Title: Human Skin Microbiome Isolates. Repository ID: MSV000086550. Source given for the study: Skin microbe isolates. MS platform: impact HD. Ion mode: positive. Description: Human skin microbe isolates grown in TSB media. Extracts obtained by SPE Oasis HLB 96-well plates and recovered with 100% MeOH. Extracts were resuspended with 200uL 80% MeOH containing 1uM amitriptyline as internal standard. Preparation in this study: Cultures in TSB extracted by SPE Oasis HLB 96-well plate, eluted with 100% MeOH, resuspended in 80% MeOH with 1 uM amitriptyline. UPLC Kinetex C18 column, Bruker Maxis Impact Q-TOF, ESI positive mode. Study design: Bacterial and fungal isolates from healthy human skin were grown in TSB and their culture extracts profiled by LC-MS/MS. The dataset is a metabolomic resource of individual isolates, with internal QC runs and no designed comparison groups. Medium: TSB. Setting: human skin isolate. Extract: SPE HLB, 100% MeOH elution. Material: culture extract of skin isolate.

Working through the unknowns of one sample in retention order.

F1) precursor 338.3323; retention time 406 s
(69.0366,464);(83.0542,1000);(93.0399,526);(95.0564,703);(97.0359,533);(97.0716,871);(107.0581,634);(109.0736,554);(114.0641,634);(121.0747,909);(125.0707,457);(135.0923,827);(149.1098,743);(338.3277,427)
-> Fragments with one fitting formula: 125.0707 C6H9N2O+. No confident formula. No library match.

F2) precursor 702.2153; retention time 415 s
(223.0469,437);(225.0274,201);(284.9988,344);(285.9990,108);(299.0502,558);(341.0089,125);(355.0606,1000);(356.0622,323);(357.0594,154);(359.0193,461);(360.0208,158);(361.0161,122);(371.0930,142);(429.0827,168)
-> Formula candidates: C32H36N3O15+ (score 0.24, explains 96%). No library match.

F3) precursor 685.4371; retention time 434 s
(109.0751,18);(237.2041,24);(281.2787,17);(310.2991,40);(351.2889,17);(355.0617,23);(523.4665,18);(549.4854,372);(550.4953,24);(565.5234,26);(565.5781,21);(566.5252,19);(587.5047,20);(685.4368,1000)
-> Best ion formula, uncertain: C37H67O7P2+. This scan alone may not settle the call.

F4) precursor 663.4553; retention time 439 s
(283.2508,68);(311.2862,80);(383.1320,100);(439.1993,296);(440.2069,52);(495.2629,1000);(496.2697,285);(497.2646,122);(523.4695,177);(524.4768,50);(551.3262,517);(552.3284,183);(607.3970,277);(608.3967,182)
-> The ion is C42H64O4P+. This scan alone may not settle the call.

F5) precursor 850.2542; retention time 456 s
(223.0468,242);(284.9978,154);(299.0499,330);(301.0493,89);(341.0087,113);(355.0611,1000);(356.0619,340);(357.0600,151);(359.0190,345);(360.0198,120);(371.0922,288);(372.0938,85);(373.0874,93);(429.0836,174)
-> Best ion formula, uncertain: C42H44NO18+. This ion alone may not settle the call.
Annotated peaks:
- 429.0836 C24H15NO7+•
- 371.0922 C23H15O5+
- 357.0600 C18H13O8+
- 223.0468 C10H9NO5+•

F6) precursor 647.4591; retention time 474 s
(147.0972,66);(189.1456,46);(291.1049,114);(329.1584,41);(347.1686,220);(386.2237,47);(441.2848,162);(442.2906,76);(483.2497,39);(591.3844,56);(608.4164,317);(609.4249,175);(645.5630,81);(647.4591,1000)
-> Best ion formula, uncertain: C42H64O3P+. This spectrum alone may not be enough to confirm it.

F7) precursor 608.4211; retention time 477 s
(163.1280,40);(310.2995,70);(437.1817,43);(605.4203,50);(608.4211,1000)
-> Best ion formula, uncertain: C31H64NO6P2+. This scan alone may not settle the call.

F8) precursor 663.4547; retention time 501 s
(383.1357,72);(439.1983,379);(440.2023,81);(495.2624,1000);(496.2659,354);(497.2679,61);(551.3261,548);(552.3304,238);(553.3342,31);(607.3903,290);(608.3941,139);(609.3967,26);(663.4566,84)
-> The ion is C42H64O4P+. This scan alone may not settle the call.

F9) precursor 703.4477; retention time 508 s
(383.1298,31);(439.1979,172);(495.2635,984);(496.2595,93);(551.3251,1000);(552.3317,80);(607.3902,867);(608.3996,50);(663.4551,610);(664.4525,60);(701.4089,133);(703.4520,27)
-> Best ion formula, uncertain: C42H65NaO5P+.
Annotated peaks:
- 703.4520 C42H65NaO5P+ (precursor)
- 663.4551 C42H64O4P+
- 551.3251 C32H49NaO4P+
- 495.2635 C28H41NaO4P+

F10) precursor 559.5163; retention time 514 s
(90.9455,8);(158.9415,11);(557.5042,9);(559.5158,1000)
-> Likely inorganic or metal-containing ion.

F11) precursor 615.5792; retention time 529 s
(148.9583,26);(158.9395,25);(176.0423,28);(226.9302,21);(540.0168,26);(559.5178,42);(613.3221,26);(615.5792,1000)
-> Best ion formula, uncertain: C38H76N2NaO2+. This scan alone may not settle the call.

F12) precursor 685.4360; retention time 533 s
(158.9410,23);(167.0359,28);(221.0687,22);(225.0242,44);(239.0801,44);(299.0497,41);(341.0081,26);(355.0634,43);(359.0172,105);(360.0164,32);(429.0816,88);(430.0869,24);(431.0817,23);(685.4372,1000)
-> The ion is C42H63NaO4P+. This ion alone may not settle the call.

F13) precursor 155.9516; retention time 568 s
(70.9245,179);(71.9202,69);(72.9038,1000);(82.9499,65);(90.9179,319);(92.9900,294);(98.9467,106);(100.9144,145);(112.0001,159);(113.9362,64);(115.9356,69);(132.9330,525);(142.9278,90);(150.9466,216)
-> Likely inorganic or metal-containing ion.

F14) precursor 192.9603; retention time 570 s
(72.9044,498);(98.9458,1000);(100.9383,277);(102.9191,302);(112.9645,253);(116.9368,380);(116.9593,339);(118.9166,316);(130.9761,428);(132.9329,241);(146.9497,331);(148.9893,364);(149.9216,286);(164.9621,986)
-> Likely inorganic or metal-containing ion.

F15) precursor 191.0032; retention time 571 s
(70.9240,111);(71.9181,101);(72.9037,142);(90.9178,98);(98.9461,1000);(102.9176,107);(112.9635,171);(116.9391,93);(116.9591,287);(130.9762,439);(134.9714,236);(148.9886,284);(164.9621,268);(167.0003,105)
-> Likely inorganic or metal-containing ion.
